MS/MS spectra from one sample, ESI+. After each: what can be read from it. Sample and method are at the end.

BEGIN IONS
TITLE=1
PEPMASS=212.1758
58.0655 34 C3H8N+ (loss of C8H14N2O)
70.0653 100 C4H8N+ (loss of C7H14N2O)
72.0810 9 C4H10N+ (loss of C7H12N2O)
82.0646 6 C5H8N+ (loss of C6H14N2O)
84.0796 11 C5H10N+ (loss of C6H12N2O)
86.0952 17 C5H12N+ (loss of C6H10N2O)
99.0874 7
101.1022 22
112.0717 63
114.0881 7
125.0692 15
141.0006 6
152.0708 4
170.9142 5
188.9247 5
193.9302 8
195.0766 16
212.1758 29 C11H22N3O+ (precursor)
END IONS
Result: Tentative composition C11H22N3O+. Estimated probability 0.63. RT = 2.1 min

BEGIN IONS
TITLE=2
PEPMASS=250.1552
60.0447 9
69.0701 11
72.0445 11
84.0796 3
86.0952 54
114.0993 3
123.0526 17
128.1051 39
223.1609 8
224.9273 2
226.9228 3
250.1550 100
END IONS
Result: By mass alone: 72.0445 C3H6NO+, 69.0701 C5H9+. Formula: undetermined. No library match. RT = 1.7 min

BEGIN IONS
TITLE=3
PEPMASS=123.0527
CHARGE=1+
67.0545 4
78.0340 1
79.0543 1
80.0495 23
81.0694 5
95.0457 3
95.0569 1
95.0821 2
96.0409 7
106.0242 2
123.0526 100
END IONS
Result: Losses from the precursor: HCN to 96.0409. Formula: undetermined. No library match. RT = 2.2 min

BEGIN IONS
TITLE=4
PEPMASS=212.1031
70.0653 9 C4H8N+ (loss of C5H6N2O3)
86.0952 4 C5H12N+ (loss of C4H2N2O3)
125.0692 100
138.0550 5 C7H8NO2+ (loss of C2H6N2O)
153.0659 26 C7H9N2O2+ (loss of C2H5NO)
193.9301 5
195.0765 96 C9H11N2O3+ (loss of NH3)
212.1030 17 C9H14N3O3+ (precursor)
END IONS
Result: The ion is C9H14N3O3+. Class: Carboxylic acids and derivatives. A better scan would help confirm this. Estimated probability 0.98. RT = 1.9 min.
Chance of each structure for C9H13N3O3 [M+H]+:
  NC(=O)CC1NC(=O)C2CCCN2C1=O (in silico): 0.12
  none of these: 0.88

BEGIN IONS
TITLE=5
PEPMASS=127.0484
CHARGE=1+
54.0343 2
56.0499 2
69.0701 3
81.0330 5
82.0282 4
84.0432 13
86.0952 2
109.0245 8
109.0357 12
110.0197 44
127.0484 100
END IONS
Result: Losses from the precursor: HNCO to 84.0432. By mass alone: 82.0282 C4H4NO+, 81.0330 C5H5O+. Formula: undetermined. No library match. RT = 2.1 min

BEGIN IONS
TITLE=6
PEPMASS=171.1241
70.0653 100 C4H8N+ (loss of C3H7N3O)
72.0446 5 C3H6NO+ (loss of C4H9N3)
95.0206 5
100.0713 31
112.0829 49
113.0304 9
114.0517 4
114.0881 5
139.0867 5
171.1241 19 C7H15N4O+ (precursor)
END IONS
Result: Tentative composition C7H15N4O+. The call may need more than this one scan. Estimated probability 0.78. RT = 1.8 min.
Chance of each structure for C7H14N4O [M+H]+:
  CC(=O)NC1CCCN1C(=N)N (in silico): 0.10
  CC(=O)NCCC1CN=C(N)N1: 0.04
  none of these: 0.86

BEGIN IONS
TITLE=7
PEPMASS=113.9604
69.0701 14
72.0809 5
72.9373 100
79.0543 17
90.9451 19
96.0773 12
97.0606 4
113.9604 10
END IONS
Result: Formula: undetermined. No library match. RT = 2.1 min

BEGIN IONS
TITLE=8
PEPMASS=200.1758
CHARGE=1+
70.0653 100 C4H8N+ (loss of C6H14N2O)
72.0809 9 C4H10N+ (loss of C6H12N2O)
84.0796 33 C5H10N+ (loss of C5H12N2O)
86.0952 4 C5H12N+ (loss of C5H10N2O)
89.1054 15
98.0922 5
100.0713 9
112.0716 73
114.0881 18
143.1180 15 C7H15N2O+ (loss of C3H7N)
157.1337 28 C8H17N2O+ (loss of C2H5N)
200.1758 17 C10H22N3O+ (precursor)
END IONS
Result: Tentative composition C10H22N3O+. A better scan would help confirm this. Estimated probability 0.89. RT = 1.9 min

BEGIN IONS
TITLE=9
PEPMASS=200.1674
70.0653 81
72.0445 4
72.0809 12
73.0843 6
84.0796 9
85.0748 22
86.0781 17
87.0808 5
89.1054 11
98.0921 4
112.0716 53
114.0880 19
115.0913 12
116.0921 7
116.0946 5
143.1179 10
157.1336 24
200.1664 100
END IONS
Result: Formula: undetermined. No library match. RT = 2.0 min

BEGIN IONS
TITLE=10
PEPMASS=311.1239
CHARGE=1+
85.0272 6 C4H5O2+
131.0595 12 C8H7N2+ (loss of C6H12O6)
132.0435 26 C8H6NO+ (loss of C6H13NO5)
149.0711 100 C8H9N2O+ (loss of C6H10O5)
END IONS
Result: C14H19N2O6+; most likely C14H18N2O6 as [M+H]+. No structure assigned. Estimated probability 0.86. RT = 2.0 min

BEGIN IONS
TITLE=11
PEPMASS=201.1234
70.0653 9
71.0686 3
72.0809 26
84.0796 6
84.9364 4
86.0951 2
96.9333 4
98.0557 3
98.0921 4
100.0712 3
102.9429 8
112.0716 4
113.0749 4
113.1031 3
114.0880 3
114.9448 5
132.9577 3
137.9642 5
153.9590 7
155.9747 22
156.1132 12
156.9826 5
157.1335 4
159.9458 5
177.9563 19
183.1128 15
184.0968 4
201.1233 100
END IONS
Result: Tentative composition C9H17N2O3+. The call may need more than this one scan. RT = 1.8 min

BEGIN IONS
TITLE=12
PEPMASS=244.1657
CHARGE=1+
70.0653 4 C4H8N+ (loss of C7H14N2O3)
72.0445 7 C3H6NO+ (loss of C8H16N2O2)
72.0809 14 C4H10N+ (loss of C7H12N2O3)
84.0796 28 C5H10N+ (loss of C6H12N2O3)
85.0748 2 C4H9N2+ (loss of C7H13NO3)
86.0952 3 C5H12N+ (loss of C6H10N2O3)
100.0713 5
113.0668 3
114.0880 44
131.0806 3 C5H11N2O2+ (loss of C6H11NO)
143.1179 42 C7H15N2O+ (loss of C4H7NO2)
144.1019 3 C7H14NO2+ (loss of C4H8N2O)
185.1285 3 C9H17N2O2+ (loss of C2H5NO)
198.1601 2 C10H20N3O+ (loss of CH2O2)
203.1390 31 C9H19N2O3+ (loss of C2H3N)
226.1549 2 C11H20N3O2+ (loss of H2O)
244.1656 100 C11H22N3O3+ (precursor)
END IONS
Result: Tentative composition C11H22N3O3+. Another ion of the same compound would help confirm this. Estimated probability 0.58. RT = 1.8 min

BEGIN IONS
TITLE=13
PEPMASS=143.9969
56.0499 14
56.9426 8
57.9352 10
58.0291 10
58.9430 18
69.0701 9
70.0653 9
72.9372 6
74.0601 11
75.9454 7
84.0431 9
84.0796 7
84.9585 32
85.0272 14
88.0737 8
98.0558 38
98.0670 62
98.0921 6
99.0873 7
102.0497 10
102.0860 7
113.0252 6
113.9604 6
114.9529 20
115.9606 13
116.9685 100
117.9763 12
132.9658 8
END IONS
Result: Formula: undetermined. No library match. RT = 2.0 min

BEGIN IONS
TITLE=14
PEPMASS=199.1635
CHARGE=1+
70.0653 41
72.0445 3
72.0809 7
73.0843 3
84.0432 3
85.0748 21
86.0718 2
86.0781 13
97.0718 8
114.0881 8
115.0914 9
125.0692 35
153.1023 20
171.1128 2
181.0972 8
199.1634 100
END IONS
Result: The ion is C10H20N3O+. The selected precursor is its M+1 isotope peak. Estimated probability 0.97. RT = 2.2 min

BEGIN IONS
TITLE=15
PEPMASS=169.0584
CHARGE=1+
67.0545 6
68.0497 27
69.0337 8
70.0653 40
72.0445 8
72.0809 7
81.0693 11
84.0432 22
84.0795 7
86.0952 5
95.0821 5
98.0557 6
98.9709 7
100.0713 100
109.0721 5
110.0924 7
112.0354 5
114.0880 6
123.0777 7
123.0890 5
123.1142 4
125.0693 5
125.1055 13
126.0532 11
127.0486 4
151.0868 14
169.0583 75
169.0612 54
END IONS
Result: Losses from the precursor: HNCO to 126.0532. By mass alone: 72.0809 C4H10N+, 72.0445 C3H6NO+, 70.0653 C4H8N+, 69.0337 C4H5O+. Possible markers: 70.0653 (proline immonium). Formula: undetermined. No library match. RT = 2.2 min

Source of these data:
Species: Caenorhabditis elegans
MS platform: Q Exactive HF
Preparation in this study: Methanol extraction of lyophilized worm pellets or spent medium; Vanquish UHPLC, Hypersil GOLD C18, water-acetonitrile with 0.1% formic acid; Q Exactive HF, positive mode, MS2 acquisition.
This injection: genotype: cest-33 mutant; material: spent medium (exo-metabolome); method: positive ion mode
Dataset: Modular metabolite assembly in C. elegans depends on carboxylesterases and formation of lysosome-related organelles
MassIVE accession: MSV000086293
